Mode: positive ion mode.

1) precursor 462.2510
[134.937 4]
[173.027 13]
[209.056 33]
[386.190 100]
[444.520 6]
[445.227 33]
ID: Unassigned. Retention 208 s.

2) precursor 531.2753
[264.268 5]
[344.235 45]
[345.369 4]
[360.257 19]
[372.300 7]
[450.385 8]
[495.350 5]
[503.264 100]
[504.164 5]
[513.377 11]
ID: The ion is C30H31N10+. A better scan would help confirm this. Retention 235 s.

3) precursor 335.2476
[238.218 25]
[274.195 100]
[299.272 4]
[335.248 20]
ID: Candidate ion formulas, none certain: C17H36ClN2O2+ (65% of fragment height). Retention 280 s.

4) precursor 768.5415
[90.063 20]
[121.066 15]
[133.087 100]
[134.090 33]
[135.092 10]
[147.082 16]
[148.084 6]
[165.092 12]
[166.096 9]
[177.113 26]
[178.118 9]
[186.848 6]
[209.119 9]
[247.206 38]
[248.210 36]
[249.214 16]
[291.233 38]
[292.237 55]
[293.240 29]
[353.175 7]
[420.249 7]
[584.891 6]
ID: [M+NH4]+ of C39H72O13; a weak lead is CCCCCCCCCc1ccc(OCCOCCOCCOCCOCCOCCOCCOCCOCCOCCOCCOCCO)cc1 or something close to it. What was isolated is the M+2 isotope of that ion. Confidence 0.51. Retention 385 s.

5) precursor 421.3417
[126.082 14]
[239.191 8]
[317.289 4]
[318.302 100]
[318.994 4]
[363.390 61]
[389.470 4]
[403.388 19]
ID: [M+Na]+ of C23H46N2O3; probably pendecamaine, CCCCCCCCCCCCCCCC(=O)NCCC[N+](C)(C)CC(=O)[O-] or a near isomer. A better scan would help confirm this. Confidence 0.73. Retention 463 s.
Fragment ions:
  m/z 318.302 C18H40NO3+
Chance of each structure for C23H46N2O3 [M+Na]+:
  pendecamaine, CCCCCCCCCCCCCCCC(=O)NCCC[N+](C)(C)CC(=O)[O-] 73%
  other 27%

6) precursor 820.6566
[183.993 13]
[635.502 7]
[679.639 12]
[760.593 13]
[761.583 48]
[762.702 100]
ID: Precursor loses C3H9N to 761.583, C2H8NO4P to 679.639. Retention 1327 s.

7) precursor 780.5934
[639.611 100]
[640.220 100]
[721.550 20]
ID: Best ion formula, uncertain: C45H83NO7P+. Retention 1340 s.

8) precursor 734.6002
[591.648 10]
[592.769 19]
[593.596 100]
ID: Best ion formula, uncertain: C41H83NO7P+. What was isolated is the M+2 isotope of that ion. Retention 1400 s.

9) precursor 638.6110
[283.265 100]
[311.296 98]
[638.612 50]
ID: Best ion formula, uncertain: C40H80NO4+. Confidence 0.84. Retention 1433 s.
Fragment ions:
  m/z 283.265 C18H35O2+
  m/z 311.296 C20H39O2+
  m/z 638.612 C40H80NO4+ precursor

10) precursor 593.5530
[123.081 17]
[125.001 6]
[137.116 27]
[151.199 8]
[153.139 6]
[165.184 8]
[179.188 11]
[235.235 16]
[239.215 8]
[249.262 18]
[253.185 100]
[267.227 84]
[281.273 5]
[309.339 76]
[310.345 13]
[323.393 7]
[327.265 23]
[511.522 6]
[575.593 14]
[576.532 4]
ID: Small ions: 153.139 C9H17N2+, 123.081 C8H11O+. Retention 1490 s.

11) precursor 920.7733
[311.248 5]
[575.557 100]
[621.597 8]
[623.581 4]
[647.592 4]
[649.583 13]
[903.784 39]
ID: Ion C59H102NO6+, likely [M+NH4]+ of C59H98O6; structure open. A better scan would help confirm this. Confidence 0.75. Retention 1625 s.
Fragment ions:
  m/z 575.557 C42H71+
  m/z 623.581 C43H75O2+
  m/z 649.583 C44H75NO2+•

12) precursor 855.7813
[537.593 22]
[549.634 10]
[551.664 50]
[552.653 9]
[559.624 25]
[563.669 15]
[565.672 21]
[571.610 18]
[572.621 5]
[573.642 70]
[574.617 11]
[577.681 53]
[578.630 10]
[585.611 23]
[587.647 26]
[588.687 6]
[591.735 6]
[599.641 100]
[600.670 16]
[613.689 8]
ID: Best ion formula, uncertain: C54H104NaO5+. This ion alone may not settle the call. Retention 1753 s.

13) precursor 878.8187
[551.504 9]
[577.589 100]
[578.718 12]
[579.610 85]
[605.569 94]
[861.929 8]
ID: Best ion formula, uncertain: C55H108NO6+. A better scan would help confirm this. Retention 1755 s.

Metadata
Species: Homo sapiens
MS platform: LTQ Orbitrap Velos
Sample: time: 48 h; treatment: viral protein NSP7 plasmid; strain: HEK293T; material: cells
Study: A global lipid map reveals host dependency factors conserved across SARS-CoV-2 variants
